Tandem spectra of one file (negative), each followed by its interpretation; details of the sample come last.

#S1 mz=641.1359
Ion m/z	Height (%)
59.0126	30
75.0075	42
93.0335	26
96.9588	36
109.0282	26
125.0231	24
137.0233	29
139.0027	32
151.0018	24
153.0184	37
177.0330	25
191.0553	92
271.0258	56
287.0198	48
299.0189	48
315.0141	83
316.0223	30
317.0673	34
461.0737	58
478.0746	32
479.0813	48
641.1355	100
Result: Mass differences fit C6H12O6 to 461.0737. CE 27.5.

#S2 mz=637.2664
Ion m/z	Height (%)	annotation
69.8873	4
78.9578	10
80.9639	7
152.9952	8
171.0053	5	C5H3N2O5-
433.1625	8
434.1725	5	C24H24N3O5-
447.1816	9	C27H27O6-
448.1906	11
449.1951	5
461.2000	4	C29H25N4O2-
462.2081	13	C31H28NO3-
463.2122	8
506.1958	4	C30H26N4O4-•
507.2030	6	C30H27N4O4-
521.2204	24	C31H29N4O4-
535.1975	3
555.2845	14
608.2637	23	C35H36N4O6-•
609.2702	9
622.2430	6	C35H34N4O7-•
637.2667	100	precursor
Result: Tentative composition C36H37N4O7-. (p = 0.63). CE 27.5.

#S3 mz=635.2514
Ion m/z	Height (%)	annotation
78.9577	31
152.9947	16
171.1022	6	C9H15O3-
255.2325	24
391.2256	4
399.1439	4	C20H21N3O6-•
409.2359	5
431.1924	3
445.1653	3	C27H25O6-
459.1843	2	C29H23N4O2-
473.1524	3	C30H21N2O4-
473.2082	3	C28H29N2O5-
474.1711	5	C31H24NO4-
475.1766	4	C28H27O7-
488.1836	10	C27H26N3O6-
489.1929	6
490.2034	5	C32H28NO4-
505.2259	5	C31H29N4O3-
529.1842	3
575.2299	20	C34H31N4O5-
576.2381	10	C34H32N4O5-•
635.2521	100	precursor
Result: Ion formula C36H35N4O7-; adduct and structure open. (p = 0.93). CE 27.5.

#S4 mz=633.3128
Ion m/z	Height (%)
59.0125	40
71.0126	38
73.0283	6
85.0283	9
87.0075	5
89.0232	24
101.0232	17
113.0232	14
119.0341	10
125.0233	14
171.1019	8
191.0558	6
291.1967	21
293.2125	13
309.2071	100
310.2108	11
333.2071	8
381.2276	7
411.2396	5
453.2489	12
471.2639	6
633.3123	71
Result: Likely formula C30H50O14 ([M-H]-, ion C30H49O14-). CE 27.5.

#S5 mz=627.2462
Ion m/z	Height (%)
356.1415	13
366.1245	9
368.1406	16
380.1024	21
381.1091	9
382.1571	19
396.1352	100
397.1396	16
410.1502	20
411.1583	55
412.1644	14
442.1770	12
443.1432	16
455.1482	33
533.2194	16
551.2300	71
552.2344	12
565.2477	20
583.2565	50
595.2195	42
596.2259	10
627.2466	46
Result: Mass differences fit CO2 to 583.2565. Formula candidates: C34H35N4O8- (score 0.13, explains 89%). CE 27.5.

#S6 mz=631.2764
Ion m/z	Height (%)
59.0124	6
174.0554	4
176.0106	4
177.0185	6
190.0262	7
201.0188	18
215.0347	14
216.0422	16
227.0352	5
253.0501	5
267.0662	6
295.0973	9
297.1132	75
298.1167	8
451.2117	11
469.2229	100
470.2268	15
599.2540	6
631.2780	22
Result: No annotation. CE 27.5.

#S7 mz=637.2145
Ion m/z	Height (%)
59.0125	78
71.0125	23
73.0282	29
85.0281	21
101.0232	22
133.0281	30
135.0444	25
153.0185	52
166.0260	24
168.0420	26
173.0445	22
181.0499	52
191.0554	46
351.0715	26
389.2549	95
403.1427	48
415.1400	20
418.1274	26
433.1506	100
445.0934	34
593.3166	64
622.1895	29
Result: By mass alone: 168.0420 C6H6N3O3-, 166.0260 C6H4N3O3-. CE 27.5.

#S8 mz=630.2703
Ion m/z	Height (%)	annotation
58.0285	6
59.0125	6
74.0235	13
86.0235	4
96.9589	4
99.0552	10
122.0363	9	C5H4N3O-
128.0343	30
143.0453	40
146.0450	4
151.0757	11	C7H9N3O-•
160.0064	12
179.0457	8	C8H7N2O3-
191.0554	9
210.0881	8	C9H12N3O3-
254.0783	11	C10H12N3O5-
272.0889	21	C10H14N3O6-
288.0659	8	C10H14N3O5S-
306.0766	100	C10H16N3O6S-
307.0790	5
467.3373	12
468.3410	20
Result: Likely formula C28H45N3O11S ([M-H]-, ion C28H44N3O11S-). (p = 0.79). CE 27.5.

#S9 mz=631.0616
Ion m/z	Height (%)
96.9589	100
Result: Likely inorganic or metal-containing ion. (p = 0.80). CE 27.5.

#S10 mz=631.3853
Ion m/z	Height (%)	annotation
57.0332	13
95.0490	39
97.0646	11
109.0651	19	C7H9O-
123.0805	18
125.0960	33
135.0806	39
163.1114	9
171.1017	11
185.1177	17	C10H17O3-
199.1332	35
209.1178	12	C12H17O3-
223.1334	89	C13H19O3-
245.1910	11	C17H25O-
265.1443	58	C15H21O4-
287.1655	14	C18H23O3-
289.1809	81	C18H25O3-
303.1600	9	C18H23O4-
305.1760	47	C18H25O4-
307.1914	100	C18H27O4-
321.1707	19	C18H25O5-
323.1851	10
Result: Tentative composition C36H55O9-. (p = 0.82). CE 27.5.

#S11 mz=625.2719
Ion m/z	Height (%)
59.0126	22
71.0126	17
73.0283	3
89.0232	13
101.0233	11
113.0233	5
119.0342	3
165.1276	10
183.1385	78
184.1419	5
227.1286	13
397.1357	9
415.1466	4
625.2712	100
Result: Formula candidates: C28H41N4O12- (score 0.18, explains 94%). CE 27.5.

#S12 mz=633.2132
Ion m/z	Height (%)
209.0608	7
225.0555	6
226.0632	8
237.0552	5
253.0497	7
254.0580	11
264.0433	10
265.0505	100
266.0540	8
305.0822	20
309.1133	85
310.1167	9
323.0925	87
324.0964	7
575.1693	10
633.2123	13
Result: Formula candidates: C32H34N4O8P- (score 0.13, explains 100%). CE 27.5.

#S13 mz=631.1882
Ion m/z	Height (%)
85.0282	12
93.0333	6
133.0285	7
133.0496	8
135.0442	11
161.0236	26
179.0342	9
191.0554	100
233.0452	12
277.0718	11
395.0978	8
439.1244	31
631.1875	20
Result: Ion formula C27H35O17-; adduct and structure open. CE 27.5.

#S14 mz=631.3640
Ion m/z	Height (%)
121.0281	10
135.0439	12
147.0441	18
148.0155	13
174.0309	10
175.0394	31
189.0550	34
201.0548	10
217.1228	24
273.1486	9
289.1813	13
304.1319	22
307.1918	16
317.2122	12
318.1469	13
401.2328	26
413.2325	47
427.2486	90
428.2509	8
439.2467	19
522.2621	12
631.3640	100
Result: Unassigned. CE 27.5.

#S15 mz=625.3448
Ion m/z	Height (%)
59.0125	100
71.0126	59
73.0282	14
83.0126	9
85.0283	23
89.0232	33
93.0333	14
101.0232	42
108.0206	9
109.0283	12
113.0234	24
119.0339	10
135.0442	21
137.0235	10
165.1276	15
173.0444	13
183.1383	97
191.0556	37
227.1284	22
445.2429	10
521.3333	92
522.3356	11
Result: By mass alone: 108.0206 C4H2N3O-. Formula candidates: C30H49N4O10- (score 0.15, explains 97%). CE 27.5.

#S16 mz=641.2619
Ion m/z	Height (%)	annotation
59.0125	15
71.0490	13
122.0601	36	C5H6N4-•
137.0233	16	C5H3N3O2-•
152.0708	42	C6H8N4O-•
171.1019	22
213.1028	26	C13H13N2O-
239.1187	15	C15H15N2O-
241.1350	14	C15H17N2O-
251.1651	21	C15H23O3-
285.1247	58	C16H17N2O3-
291.1967	34	C18H27O3-
309.2072	79
313.1786	100
331.1891	21
358.1555	18
400.1660	13
523.2341	12
565.2452	71	C33H33N4O5-
566.2480	13
609.2350	64	C34H33N4O7-
610.2374	14
Result: Tentative composition C35H37N4O8-. (p = 0.59). CE 27.5.

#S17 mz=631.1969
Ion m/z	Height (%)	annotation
191.0555	6	C7H11O6-
268.0380	4
291.0662	15	C18H11O4-
295.0977	19	C18H15O4-
307.0975	34	C19H15O4-
323.0925	100	C19H15O5-
324.0981	17
631.1982	10	precursor
Result: Tentative composition C38H31O9-. (p = 0.61). CE 27.5.

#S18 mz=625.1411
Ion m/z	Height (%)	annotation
151.0030	5
209.1186	6	C12H17O3-
227.0344	5	C13H7O4-
241.0504	26	C14H9O4-
243.0298	13	C13H7O5-
255.0297	21
271.0248	62
272.0305	8
299.0199	50
300.0273	33	C15H8O7-•
301.0354	47	C15H9O7-
462.0795	16
463.0873	100
464.0908	11
625.1404	39	precursor
Result: Ion formula C27H29O17-; adduct and structure open. Likely class: Flavonoids. (p = 1.00). CE 27.5.

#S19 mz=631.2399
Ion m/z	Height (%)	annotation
59.0125	24
71.0126	15
149.0234	26
163.0389	12
164.0471	20
171.0806	11
186.1044	37	C13H14O-•
190.0265	11	C10H6O4-•
191.0340	14
191.0553	11
201.1279	100	C14H17O-
205.0499	15
206.0579	22	C11H10O4-•
221.0815	19	C12H13O4-
223.0608	37	C11H11O5-
237.0761	9
245.1180	63	C15H17O3-
250.0486	10	C12H10O6-•
265.0717	70	C13H13O6-
295.0822	19	C14H15O7-
325.0927	20	C15H17O8-
425.1817	12	C21H29O9-
Result: Tentative composition C32H39O13-. (p = 0.86). CE 27.5.

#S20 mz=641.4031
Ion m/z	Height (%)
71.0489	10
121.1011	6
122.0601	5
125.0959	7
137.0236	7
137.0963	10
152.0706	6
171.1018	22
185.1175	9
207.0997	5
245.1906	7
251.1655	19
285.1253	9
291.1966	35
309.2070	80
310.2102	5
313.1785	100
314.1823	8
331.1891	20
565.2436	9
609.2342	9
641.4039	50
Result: Not annotated. CE 27.5.

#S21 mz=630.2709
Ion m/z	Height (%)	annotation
58.0285	6
59.0125	7
74.0235	11
86.0236	5
96.9589	9
99.0553	11
128.0343	30
143.0453	39
160.0066	13
177.0328	5
179.0460	7	C8H7N2O3-
191.0556	9	C7H11O6-
210.0882	8	C9H12N3O3-
254.0781	12	C10H12N3O5-
272.0888	20	C10H14N3O6-
288.0660	6	C10H14N3O5S-
306.0766	100	C10H16N3O6S-
307.0797	6
Result: Likely formula C28H45N3O11S ([M-H]-, ion C28H44N3O11S-). Likely class: Carboxylic acids and derivatives. (p = 0.80). CE 27.5.

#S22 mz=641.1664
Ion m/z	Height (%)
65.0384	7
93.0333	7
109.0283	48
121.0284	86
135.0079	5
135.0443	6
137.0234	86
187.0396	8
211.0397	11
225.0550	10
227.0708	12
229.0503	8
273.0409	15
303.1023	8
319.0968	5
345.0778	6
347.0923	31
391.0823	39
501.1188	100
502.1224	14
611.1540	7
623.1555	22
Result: Tentative composition C35H29O12-. CE 27.5.

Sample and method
Species named by the depositors: Morus alba
MS platform: Q Exactive
Project: Reference metabolome of Morus alba, several tissues, redundant spectra removed
